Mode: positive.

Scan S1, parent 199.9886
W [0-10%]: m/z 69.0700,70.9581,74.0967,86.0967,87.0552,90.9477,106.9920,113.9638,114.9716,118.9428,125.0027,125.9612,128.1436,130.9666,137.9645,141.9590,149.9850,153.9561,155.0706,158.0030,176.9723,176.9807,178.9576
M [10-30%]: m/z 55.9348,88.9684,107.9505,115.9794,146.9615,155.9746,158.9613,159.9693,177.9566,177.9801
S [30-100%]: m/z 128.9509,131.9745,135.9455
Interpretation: Reads as inorganic or metal-containing ion. Confidence 0.80. Retention time: 1.2 min.

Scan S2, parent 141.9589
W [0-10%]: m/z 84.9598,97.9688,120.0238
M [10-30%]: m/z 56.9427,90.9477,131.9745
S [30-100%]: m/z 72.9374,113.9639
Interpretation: Reads as inorganic or metal-containing ion. Confidence 0.80. Retention time: 1.2 min.

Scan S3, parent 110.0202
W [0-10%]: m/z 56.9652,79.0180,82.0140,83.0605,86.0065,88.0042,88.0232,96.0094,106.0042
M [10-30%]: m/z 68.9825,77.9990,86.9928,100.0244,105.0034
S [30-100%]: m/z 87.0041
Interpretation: Probably not a sample metabolite as such: magnesium adduct ion, MgC2H4N3O+. Confidence 0.65. Retention time: 1.2 min.

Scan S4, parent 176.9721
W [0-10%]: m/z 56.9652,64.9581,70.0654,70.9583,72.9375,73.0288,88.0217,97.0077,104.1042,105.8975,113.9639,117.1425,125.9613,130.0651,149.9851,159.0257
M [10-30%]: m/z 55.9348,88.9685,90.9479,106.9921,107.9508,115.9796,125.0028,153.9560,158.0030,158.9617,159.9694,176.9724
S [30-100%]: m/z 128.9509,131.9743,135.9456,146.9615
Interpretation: Reads as inorganic or metal-containing ion. Confidence 0.80. Retention time: 1.2 min.

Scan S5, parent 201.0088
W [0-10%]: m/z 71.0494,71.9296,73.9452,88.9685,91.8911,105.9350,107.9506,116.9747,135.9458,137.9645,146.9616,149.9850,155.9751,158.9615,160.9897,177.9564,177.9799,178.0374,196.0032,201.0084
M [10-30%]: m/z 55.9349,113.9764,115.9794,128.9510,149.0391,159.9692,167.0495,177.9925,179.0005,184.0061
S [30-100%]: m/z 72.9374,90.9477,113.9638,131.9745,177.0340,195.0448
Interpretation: Probably not a sample metabolite as such: iron adduct ion, FeC7H10N2Na+. Confidence 0.96. Retention time: 1.2 min.

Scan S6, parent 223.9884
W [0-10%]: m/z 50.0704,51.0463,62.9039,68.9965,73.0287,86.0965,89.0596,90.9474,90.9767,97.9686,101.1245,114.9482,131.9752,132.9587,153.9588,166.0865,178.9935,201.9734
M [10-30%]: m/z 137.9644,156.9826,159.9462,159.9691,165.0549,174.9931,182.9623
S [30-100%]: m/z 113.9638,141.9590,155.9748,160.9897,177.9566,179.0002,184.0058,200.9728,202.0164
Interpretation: Reads as inorganic or metal-containing ion. Confidence 0.80. Retention time: 1.2 min.

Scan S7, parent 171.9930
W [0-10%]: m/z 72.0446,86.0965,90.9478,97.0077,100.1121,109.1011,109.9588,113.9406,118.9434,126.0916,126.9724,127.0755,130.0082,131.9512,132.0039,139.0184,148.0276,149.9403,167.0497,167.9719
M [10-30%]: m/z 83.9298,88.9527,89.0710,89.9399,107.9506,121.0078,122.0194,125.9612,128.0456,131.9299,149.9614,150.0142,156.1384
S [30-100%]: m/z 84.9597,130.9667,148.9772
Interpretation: Reads as inorganic or metal-containing ion. Confidence 0.80. Retention time: 1.3 min.

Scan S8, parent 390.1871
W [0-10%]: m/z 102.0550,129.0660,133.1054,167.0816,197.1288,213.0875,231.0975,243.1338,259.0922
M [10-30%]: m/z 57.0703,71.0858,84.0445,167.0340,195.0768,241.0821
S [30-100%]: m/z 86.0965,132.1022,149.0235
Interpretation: Tentatively Glu-Glu-Ile, CCC(C)C(NC(=O)C(CCC(=O)O)NC(=O)C(N)CCC(=O)O)C(=O)O or a related isomer (C16H27N3O8, [M+H]+). Class: Polypeptides. Confidence 0.51. Retention time: 1.3 min.
Peaks:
  57.0703 C4H9+
  71.0858 C5H11+
  84.0445 C4H6NO+
  86.0965 C5H12N+
  102.0550 C4H8NO2+
  129.0660 C5H9N2O2+
  132.1022 C6H14NO2+
  149.0235 C8H5O3+
  167.0340 C8H7O4+
  167.0816 C8H11N2O2+
  195.0768 C9H11N2O3+ (loss of C7H17NO5)
  197.1288 C10H17N2O2+ (loss of C6H11NO6)
  213.0875 C9H13N2O4+ (loss of C7H15NO4)
  231.0975 C9H15N2O5+ (loss of C7H13NO3)
  241.0821 C10H13N2O5+ (loss of C6H15NO3)
  243.1338 C11H19N2O4+ (loss of C5H9NO4)
Structure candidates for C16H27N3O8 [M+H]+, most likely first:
  Glu-Glu-Leu, CC(C)CC(NC(=O)C(CCC(=O)O)NC(=O)C(N)CCC(=O)O)C(=O)O 0.30
  Glu-Glu-Ile, CCC(C)C(NC(=O)C(CCC(=O)O)NC(=O)C(N)CCC(=O)O)C(=O)O 0.13
  other 0.57

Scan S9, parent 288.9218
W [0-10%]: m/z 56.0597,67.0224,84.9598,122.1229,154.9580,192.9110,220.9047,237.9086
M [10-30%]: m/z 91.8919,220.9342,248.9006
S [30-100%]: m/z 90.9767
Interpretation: Reads as inorganic or metal-containing ion. Confidence 0.80. Retention time: 1.3 min.

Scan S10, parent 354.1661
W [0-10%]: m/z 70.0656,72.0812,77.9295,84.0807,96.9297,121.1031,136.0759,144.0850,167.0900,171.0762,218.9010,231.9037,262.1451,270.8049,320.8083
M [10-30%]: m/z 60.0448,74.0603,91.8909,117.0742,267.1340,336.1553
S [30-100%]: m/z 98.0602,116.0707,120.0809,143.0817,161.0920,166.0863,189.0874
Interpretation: [M+H]+ of C16H23N3O6; probably Ser-Thr-Phe, CC(O)C(NC(=O)C(N)CO)C(=O)NC(Cc1ccccc1)C(=O)O or a near isomer. Confidence 0.72. Retention time: 1.3 min.
Peaks:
  60.0448 C2H6NO+
  70.0656 C4H8N+
  72.0812 C4H10N+
  74.0603 C3H8NO+
  84.0807 C5H10N+
  98.0602 C5H8NO+
  116.0707 C5H10NO2+
  120.0809 C8H10N+
  136.0759 C8H10NO+
  143.0817 C6H11N2O2+
  161.0920 C6H13N2O3+ (loss of C10H11NO3)
  166.0863 C9H12NO2+ (loss of C7H12N2O4)
  171.0762 C7H11N2O3+ (loss of C9H13NO3)
  189.0874 C7H13N2O4+ (loss of C9H11NO2)
  267.1340 C13H19N2O4+ (loss of C3H5NO2)
  336.1553 C16H22N3O5+ (loss of H2O)
Structure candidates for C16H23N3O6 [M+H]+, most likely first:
  Ser-Thr-Phe, CC(O)C(NC(=O)C(N)CO)C(=O)NC(Cc1ccccc1)C(=O)O 0.72
  other 0.28

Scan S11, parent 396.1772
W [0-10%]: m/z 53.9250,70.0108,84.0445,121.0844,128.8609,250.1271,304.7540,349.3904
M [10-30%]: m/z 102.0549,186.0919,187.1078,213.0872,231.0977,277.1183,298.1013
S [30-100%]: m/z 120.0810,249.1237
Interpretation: Tentatively Phe-Glu-Thr, CC(O)C(NC(=O)C(CCC(=O)O)NC(=O)C(N)Cc1ccccc1)C(=O)O or a related isomer (C18H25N3O7, [M+H]+). Confidence 0.52. Retention time: 1.3 min.
Peaks:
  84.0445 C4H6NO+
  102.0549 C4H8NO2+
  120.0810 C8H10N+
  186.0919 C12H12NO+
  187.1078 C8H15N2O3+
  213.0872 C9H13N2O4+ (loss of C9H13NO3)
  231.0977 C9H15N2O5+ (loss of C9H11NO2)
  249.1237 C13H17N2O3+ (loss of C5H9NO4)
  277.1183 C14H17N2O4+ (loss of C4H9NO3)
Structure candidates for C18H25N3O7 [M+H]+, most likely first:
  Phe-Glu-Thr, CC(O)C(NC(=O)C(CCC(=O)O)NC(=O)C(N)Cc1ccccc1)C(=O)O 0.40
  Glu-Phe-Thr, CC(O)C(NC(=O)C(Cc1ccccc1)NC(=O)C(N)CCC(=O)O)C(=O)O 0.20
  other 0.40

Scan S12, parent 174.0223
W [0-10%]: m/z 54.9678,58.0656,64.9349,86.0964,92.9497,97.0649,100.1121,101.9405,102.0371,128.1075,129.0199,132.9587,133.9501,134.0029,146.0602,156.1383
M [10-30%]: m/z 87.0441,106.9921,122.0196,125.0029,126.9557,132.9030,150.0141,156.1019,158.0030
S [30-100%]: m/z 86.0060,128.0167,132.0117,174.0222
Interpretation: Ion C6H8NO3S+, likely [M+H]+ of C6H7NO3S; structure open. Confidence 0.70. Retention time: 1.4 min.
Peaks:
  58.0656 C3H8N+ (loss of C3O3S)
  86.0060 C3H4NS+ (loss of C3H4O3)
  87.0441 C4H7O2+ (loss of C2HNOS)
  102.0371 C4H8NS+ (loss of C2O3)
  128.0167 C5H6NOS+ (loss of CH2O2)
  132.0117 C4H6NO2S+ (loss of C2H2O)
  158.0030 C6H6O3S+•
  174.0222 C6H8NO3S+ (precursor)
Structure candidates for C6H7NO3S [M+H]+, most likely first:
  CC(=O)C1=NC(C(=O)O)CS1 (in silico) 0.16
  7-oxo-4-thia-1-azabicyclo[3.2.0]heptane-2-carboxylic acid, O=C(O)C1CSC2CC(=O)N21 0.11
  7-oxo-4-thia-1-azabicyclo[3.2.0]heptane-3-carboxylic acid, O=C(O)C1CN2C(=O)CC2S1 0.04
  other 0.69

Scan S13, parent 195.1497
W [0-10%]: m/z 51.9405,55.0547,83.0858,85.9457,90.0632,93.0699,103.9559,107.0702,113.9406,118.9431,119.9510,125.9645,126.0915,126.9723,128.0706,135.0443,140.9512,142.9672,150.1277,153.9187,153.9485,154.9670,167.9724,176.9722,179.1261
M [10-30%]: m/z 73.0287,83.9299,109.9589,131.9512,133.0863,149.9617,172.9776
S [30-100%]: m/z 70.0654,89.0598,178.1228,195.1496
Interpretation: Tentative composition C11H19N2O+. The call may need more than this one scan. Retention time: 1.4 min.

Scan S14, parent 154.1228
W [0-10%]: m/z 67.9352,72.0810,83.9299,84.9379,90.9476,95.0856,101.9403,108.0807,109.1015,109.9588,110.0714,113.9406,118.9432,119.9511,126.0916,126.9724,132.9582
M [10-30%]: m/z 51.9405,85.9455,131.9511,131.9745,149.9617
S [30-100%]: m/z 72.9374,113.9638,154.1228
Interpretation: Reads as inorganic or metal-containing ion. Confidence 0.80. Retention time: 1.4 min.

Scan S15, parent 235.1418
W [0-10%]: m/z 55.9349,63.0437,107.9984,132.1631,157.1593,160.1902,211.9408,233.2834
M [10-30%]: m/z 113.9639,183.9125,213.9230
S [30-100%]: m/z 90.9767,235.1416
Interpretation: Tentative composition C11H20N2NaO2+. Another ion of the same compound would help confirm this. Retention time: 1.4 min.

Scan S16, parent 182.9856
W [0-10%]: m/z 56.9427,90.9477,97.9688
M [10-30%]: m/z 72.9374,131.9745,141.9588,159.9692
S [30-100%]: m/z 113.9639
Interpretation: Reads as inorganic or metal-containing ion. Confidence 0.80. Retention time: 1.4 min.

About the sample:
Organism: Homo sapiens
Mass spectrometer: Q Exactive
Preparation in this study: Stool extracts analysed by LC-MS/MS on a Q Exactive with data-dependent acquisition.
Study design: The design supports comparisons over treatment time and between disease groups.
Time: week 0
Clinical group: ulcerative colitis
Material: feces
Title: Untargeted Metabolomics Samples UCSD
Keywords: untargeted metabolomics, LCMS
